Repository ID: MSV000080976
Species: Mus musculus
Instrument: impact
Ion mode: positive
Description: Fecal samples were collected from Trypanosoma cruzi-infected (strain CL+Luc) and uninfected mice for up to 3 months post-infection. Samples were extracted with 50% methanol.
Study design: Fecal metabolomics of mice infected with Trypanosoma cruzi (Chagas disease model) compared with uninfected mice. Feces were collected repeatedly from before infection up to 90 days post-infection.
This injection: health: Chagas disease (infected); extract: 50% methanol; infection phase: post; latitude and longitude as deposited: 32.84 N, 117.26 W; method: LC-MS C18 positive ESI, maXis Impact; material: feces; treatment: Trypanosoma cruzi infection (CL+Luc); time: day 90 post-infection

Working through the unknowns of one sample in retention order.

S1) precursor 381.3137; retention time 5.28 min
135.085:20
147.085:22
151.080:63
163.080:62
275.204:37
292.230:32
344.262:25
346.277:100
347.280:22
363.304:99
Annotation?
Tentative composition C22H41N2O3+. This scan alone may not settle the call. Much of the strong signal is not assigned to this ion.

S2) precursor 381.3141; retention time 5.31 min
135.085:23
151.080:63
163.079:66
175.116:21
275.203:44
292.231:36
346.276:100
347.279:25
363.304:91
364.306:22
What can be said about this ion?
Tentative composition C22H41N2O3+. This scan alone may not settle the call. Much of the strong signal is not assigned to this ion.

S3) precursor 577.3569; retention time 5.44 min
505.336:39 C24H50NaO9+ loss of C3H4O2
506.340:10
507.342:2
577.357:100 precursor
Annotation?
Tentative composition C27H54NaO11+. This ion alone may not settle the call.

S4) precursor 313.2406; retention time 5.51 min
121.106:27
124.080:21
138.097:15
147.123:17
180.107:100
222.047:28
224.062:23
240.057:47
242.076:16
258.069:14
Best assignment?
Tentative composition C18H33O4+. May be an in-source fragment. Much of the strong signal is not assigned to this ion.

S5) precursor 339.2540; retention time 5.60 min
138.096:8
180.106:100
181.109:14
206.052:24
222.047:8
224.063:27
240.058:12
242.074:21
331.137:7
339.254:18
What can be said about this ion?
Tentative composition C18H36NaO4+. This ion alone may not settle the call. Much of the strong signal is not assigned to this ion.

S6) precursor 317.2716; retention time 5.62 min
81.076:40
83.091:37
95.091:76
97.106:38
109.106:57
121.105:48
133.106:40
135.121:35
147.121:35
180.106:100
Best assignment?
C18H37O4+; most likely C18H36O4 as [M+H]+. No structure assigned. Much of the strong signal is not assigned to this ion.

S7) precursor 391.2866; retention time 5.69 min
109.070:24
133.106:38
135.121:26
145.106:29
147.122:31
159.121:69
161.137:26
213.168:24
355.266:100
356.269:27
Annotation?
Ion formula C24H39O4+; adduct and structure open. This scan alone may not settle the call. Much of the strong signal is not assigned to this ion.

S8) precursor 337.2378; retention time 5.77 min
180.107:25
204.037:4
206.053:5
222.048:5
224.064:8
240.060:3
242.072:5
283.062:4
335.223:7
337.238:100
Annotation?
Tentative composition C20H33O4+. This scan alone may not settle the call.

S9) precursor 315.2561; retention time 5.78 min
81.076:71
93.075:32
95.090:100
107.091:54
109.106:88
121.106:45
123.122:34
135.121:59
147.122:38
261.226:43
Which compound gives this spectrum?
C18H35O4+; most likely C18H34O4 as [M+H]+. No structure assigned. Much of the strong signal is not assigned to this ion.

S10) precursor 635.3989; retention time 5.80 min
563.378:22 C27H56NaO10+ loss of C3H4O2
564.381:7
565.384:1
635.399:100 precursor
What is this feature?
Tentative composition C30H60NaO12+. This ion alone may not settle the call.

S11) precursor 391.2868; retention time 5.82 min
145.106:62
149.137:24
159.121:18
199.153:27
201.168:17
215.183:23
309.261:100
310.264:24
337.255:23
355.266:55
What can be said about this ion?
Ion formula C24H39O4+; adduct and structure open. This scan alone may not settle the call. Much of the strong signal is not assigned to this ion.

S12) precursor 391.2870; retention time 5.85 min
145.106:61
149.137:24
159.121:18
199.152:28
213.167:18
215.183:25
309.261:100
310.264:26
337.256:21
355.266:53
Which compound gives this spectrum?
Ion formula C24H39O4+; adduct and structure open. This scan alone may not settle the call. Much of the strong signal is not assigned to this ion.

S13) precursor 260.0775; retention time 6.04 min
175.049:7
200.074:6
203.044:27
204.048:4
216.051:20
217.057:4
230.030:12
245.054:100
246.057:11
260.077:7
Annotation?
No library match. Formula candidates: C10H14NO7+ (score 0.47, explains 45%).

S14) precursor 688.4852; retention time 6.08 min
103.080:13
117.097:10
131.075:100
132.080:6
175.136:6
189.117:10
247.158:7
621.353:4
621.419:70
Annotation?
Ion formula C33H70NO13+; adduct and structure open. This scan alone may not settle the call. Much of the strong signal is not assigned to this ion.

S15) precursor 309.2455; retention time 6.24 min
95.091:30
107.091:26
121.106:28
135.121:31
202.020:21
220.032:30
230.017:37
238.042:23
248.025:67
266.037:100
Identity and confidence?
Tentative composition C19H33O3+. The call may need more than this one scan. Much of the strong signal is not assigned to this ion.
